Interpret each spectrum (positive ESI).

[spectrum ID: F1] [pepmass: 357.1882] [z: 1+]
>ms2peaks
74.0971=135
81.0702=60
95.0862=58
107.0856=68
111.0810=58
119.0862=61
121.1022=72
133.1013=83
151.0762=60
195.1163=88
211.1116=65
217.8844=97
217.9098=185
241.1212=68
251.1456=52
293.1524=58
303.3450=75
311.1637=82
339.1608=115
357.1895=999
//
Ion formula probably C16H30NaO7+. This ion alone may not settle the call. Elutes at 6.4 min.

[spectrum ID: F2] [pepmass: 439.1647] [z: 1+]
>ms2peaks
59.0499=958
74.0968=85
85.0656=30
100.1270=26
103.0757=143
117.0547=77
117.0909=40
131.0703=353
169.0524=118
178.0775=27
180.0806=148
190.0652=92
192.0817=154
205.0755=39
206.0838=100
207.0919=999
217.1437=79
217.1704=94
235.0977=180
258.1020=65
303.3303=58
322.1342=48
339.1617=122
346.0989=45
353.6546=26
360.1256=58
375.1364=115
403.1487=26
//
C22H24ClN6O2+; most likely C22H23ClN6O2 as [M+H]+. No structure assigned. Elutes at 6.4 min.
Assigned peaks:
339.1617 C22H19N4+ loss of H5ClN2O2
258.1020 C17H12N3+ loss of C5H12ClN3O2
235.0977 C14H11N4+
217.1704 C14H21N2+
207.0919 C14H11N2+
206.0838 C14H10N2+•
192.0817 C14H10N+
190.0652 C14H8N+
180.0806 C13H10N+
169.0524 C8H10ClN2+
117.0909 C6H13O2+
103.0757 C5H11O2+
74.0968 C4H12N+
59.0499 C3H7O+
Structure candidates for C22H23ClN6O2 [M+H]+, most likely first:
CCCC(O)c1nc(Cl)c(CO)n1Cc1ccc(-c2ccccc2-c2nn[nH]n2)cc1 0.07
CCC(O)Cc1nc(Cl)c(CO)n1Cc1ccc(-c2ccccc2-c2nn[nH]n2)cc1 0.03
other 0.90

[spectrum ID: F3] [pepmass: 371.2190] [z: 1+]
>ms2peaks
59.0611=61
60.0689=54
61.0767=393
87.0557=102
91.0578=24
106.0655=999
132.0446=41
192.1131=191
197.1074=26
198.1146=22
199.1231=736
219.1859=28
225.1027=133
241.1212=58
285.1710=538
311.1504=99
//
[M+H]+ of C19H26N6O2; best candidate, uncertain: CN(C)NC(=O)Nc1ccc(Cc2ccc(NC(=O)NN(C)C)cc2)cc1. Elutes at 6.4 min.
Assigned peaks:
311.1504 C17H19N4O2+ loss of C2H8N2
285.1710 C16H21N4O+ loss of C3H6N2O
225.1027 C14H13N2O+ loss of C5H14N4O
199.1231 C13H15N2+ loss of C6H12N4O2
192.1131 C10H14N3O+ loss of C9H13N3O
132.0446 C8H6NO+
106.0655 C7H8N+
87.0557 C3H7N2O+
61.0767 C2H9N2+
59.0611 C2H7N2+
Structure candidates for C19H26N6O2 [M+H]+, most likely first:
CN(C)NC(=O)Nc1ccc(Cc2ccc(NC(=O)NN(C)C)cc2)cc1 0.54
CN(C)NC(=O)Nc1ccccc1Cc1ccccc1NC(=O)NN(C)C 0.05
other 0.41

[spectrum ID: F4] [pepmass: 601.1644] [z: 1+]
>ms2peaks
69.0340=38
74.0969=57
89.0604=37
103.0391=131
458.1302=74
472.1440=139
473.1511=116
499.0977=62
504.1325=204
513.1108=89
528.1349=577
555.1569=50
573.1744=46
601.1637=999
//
By mass alone: 103.0391 C4H7O3+, 74.0969 C4H12N+, 69.0340 C4H5O+. Ranked ion formulas (unconfirmed): C32H29N2O8S+, score 0.10. Elutes at 6.4 min.

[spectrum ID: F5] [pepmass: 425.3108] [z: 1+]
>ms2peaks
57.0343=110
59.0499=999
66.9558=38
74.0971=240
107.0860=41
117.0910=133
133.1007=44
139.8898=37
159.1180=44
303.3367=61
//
[M+H]+ of C21H44O8; a weak lead is CC(O)COCC(C)OCC(C)OCC(C)OCC(C)OCC(C)OCC(C)O or something close to it. Elutes at 6.4 min.
Assigned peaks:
159.1180 C12H15+
133.1007 C10H13+
117.0910 C6H13O2+
107.0860 C8H11+
59.0499 C3H7O+
57.0343 C3H5O+
Structure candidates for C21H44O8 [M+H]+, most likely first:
PPG (7), CC(O)COC(C)COC(C)COC(C)COC(C)COC(C)COC(C)CO 0.30
CC(O)COCC(C)OCC(C)OCC(C)OCC(C)OCC(C)OCC(C)O 0.04
other 0.66

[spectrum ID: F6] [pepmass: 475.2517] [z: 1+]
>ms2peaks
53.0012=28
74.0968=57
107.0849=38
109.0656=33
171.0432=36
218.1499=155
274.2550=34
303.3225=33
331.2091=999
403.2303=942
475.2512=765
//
Ion formula probably C21H40NaO10+. Elutes at 6.4 min.
Assigned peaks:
475.2512 C21H40NaO10+ (precursor)
403.2303 C18H36NaO8+ loss of C3H4O2
331.2091 C15H32NaO6+ loss of C6H8O4

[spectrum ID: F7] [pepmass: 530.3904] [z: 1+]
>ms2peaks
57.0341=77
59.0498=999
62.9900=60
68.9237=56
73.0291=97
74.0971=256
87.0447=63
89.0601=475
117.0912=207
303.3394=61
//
Ion formula probably C25H56NO10+. Elutes at 6.5 min.
Assigned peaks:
117.0912 C6H13O2+
89.0601 C4H9O2+
87.0447 C4H7O2+
73.0291 C3H5O2+
59.0498 C3H7O+
57.0341 C3H5O+

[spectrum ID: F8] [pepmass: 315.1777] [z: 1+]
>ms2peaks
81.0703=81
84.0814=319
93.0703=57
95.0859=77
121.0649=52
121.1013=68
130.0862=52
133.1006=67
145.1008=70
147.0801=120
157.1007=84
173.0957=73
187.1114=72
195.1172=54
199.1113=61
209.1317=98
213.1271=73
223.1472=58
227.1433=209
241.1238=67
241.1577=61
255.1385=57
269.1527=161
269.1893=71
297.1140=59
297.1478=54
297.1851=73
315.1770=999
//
By mass alone: 130.0862 C6H12NO2+, 121.1013 C9H13+, 121.0649 C8H9O+, 95.0859 C7H11+, 93.0703 C7H9+, 81.0703 C6H9+. Elutes at 6.5 min.

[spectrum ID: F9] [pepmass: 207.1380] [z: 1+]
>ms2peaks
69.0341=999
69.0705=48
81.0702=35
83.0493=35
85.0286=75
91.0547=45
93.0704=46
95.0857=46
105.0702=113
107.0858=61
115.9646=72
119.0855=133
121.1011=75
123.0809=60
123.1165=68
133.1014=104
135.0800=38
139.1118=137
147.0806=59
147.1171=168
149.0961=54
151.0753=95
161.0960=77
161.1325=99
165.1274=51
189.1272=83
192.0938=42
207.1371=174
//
C13H19O2+; most likely C13H18O2 as [M+H]+. No structure assigned. Elutes at 6.5 min.
Assigned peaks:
207.1371 C13H19O2+ (precursor)
189.1272 C13H17O+ loss of H2O
165.1274 C11H17O+ loss of C2H2O
161.1325 C12H17+ loss of CH2O2
161.0960 C11H13O+ loss of C2H6O
151.0753 C9H11O2+ loss of C4H8
149.0961 C10H13O+ loss of C3H6O
147.1171 C11H15+ loss of C2H4O2
147.0806 C10H11O+ loss of C3H8O
139.1118 C9H15O+ loss of C4H4O
133.1014 C10H13+ loss of C3H6O2
123.1165 C9H15+ loss of C4H4O2
123.0809 C8H11O+ loss of C5H8O
121.1011 C9H13+ loss of C4H6O2
119.0855 C9H11+ loss of C4H8O2
107.0858 C8H11+ loss of C5H8O2
105.0702 C8H9+ loss of C5H10O2
95.0857 C7H11+ loss of C6H8O2
93.0704 C7H9+ loss of C6H10O2
91.0547 C7H7+ loss of C6H12O2
85.0286 C4H5O2+ loss of C9H14
69.0705 C5H9+ loss of C8H10O2
69.0341 C4H5O+ loss of C9H14O
Structure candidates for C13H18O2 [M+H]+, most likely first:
alpha-3-Oxo-damascone, CC=CC(=O)C1C(C)=CC(=O)CC1(C)C 0.26
CC=CC(=O)C1C(C)(C)CC=C2OC21C 0.04
CC=CC(=O)C12OC(C=C1C)CC2(C)C 0.03
other 0.67

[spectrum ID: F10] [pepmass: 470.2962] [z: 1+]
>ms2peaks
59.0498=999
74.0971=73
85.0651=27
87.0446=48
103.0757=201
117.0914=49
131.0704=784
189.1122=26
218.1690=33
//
C21H44NO10+; most likely C21H40O10 as [M+NH4]+. No structure assigned. Elutes at 6.5 min.
Assigned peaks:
131.0704 C6H11O3+
117.0914 C6H13O2+
103.0757 C5H11O2+
87.0446 C4H7O2+
59.0498 C3H7O+

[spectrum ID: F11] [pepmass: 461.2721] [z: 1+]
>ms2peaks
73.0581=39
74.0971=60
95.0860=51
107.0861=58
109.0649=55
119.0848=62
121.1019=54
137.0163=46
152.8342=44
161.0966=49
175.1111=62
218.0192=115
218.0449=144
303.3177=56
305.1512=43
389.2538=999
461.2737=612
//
C21H42NaO9+; most likely C21H42O9 as [M+Na]+. No structure assigned. This ion alone may not settle the call. Elutes at 6.5 min.
Assigned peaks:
461.2737 C21H42NaO9+ (precursor)
389.2538 C20H37O7+ loss of CH5NaO2
175.1111 C12H15O+
161.0966 C11H13O+
121.1019 C9H13+
119.0848 C9H11+
109.0649 C7H9O+
107.0861 C8H11+
95.0860 C7H11+

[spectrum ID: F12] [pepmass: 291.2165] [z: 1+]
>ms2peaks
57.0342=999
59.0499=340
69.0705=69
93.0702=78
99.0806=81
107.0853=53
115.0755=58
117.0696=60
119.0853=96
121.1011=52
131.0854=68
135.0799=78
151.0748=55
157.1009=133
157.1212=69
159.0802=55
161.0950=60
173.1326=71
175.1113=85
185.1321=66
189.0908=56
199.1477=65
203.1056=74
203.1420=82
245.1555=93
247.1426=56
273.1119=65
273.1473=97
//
C15H31O5+; most likely C15H30O5 as [M+H]+. No structure assigned. Elutes at 6.5 min.
Assigned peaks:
175.1113 C12H15O+ loss of C3H16O4
173.1326 C13H17+ loss of C2H14O5
157.1009 C12H13+ loss of C3H18O5
151.0748 C9H11O2+ loss of C6H20O3
135.0799 C9H11O+ loss of C6H20O4
131.0854 C10H11+ loss of C5H20O5
121.1011 C9H13+ loss of C6H18O5
119.0853 C9H11+ loss of C6H20O5
117.0696 C9H9+ loss of C6H22O5
115.0755 C6H11O2+ loss of C9H20O3
107.0853 C8H11+ loss of C7H20O5
99.0806 C6H11O+ loss of C9H20O4
93.0702 C7H9+ loss of C8H22O5
69.0705 C5H9+
59.0499 C3H7O+
57.0342 C3H5O+
Structure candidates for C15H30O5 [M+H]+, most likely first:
C=CCOCC(C)OCC(C)OCC(C)OCC(C)O 0.32
other 0.68

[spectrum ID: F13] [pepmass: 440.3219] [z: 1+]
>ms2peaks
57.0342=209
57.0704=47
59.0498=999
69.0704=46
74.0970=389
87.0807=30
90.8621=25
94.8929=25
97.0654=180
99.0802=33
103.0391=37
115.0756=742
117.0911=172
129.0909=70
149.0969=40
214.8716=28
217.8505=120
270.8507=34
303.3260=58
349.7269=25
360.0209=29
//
Ion formula probably C21H46NO8+. Elutes at 6.5 min.
Assigned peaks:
129.0909 C7H13O2+
117.0911 C6H13O2+
115.0756 C6H11O2+
97.0654 C6H9O+
69.0704 C5H9+
59.0498 C3H7O+
57.0704 C4H9+
57.0342 C3H5O+

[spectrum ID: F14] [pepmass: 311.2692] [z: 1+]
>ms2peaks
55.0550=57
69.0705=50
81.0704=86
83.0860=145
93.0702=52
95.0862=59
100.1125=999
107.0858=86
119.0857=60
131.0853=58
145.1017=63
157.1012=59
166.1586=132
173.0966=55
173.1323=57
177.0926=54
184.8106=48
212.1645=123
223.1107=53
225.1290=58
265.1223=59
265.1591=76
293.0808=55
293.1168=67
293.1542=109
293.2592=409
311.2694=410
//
C18H35N2O2+; most likely C18H34N2O2 as [M+H]+. No structure assigned. Elutes at 6.5 min.
Assigned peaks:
311.2694 C18H35N2O2+ (precursor)
293.2592 C18H33N2O+ loss of H2O
212.1645 C12H22NO2+ loss of C6H13N
166.1586 C11H20N+ loss of C7H15NO2
157.1012 C12H13+ loss of C6H22N2O2
145.1017 C11H13+ loss of C7H22N2O2
131.0853 C10H11+ loss of C8H24N2O2
119.0857 C9H11+ loss of C9H24N2O2
107.0858 C8H11+
100.1125 C6H14N+
95.0862 C7H11+
93.0702 C7H9+
83.0860 C6H11+
81.0704 C6H9+
69.0705 C5H9+
55.0550 C4H7+
Structure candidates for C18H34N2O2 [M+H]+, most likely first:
1,8-diazacycloicosane-9,20-dione, O=C1CCCCCCCCCCC(=O)NCCCCCCN1 0.53
other 0.47

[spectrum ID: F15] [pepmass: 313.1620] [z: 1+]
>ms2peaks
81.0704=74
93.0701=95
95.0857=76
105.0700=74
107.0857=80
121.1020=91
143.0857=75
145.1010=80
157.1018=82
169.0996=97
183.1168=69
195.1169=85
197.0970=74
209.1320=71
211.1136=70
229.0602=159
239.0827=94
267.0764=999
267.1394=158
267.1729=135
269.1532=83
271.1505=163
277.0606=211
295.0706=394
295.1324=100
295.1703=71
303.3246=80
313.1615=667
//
By mass alone: 157.1018 C12H13+, 145.1010 C11H13+, 143.0857 C11H11+, 107.0857 C8H11+, 105.0700 C8H9+, 95.0857 C7H11+, 93.0701 C7H9+, 81.0704 C6H9+. Elutes at 6.6 min.

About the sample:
Source given for the study: environmental samples
Mass spectrometer: Q Exactive HF
Preparation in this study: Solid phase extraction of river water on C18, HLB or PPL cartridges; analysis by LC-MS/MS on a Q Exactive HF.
This injection: material: river water dissolved organic matter; extract: C18 solid phase extraction
Title: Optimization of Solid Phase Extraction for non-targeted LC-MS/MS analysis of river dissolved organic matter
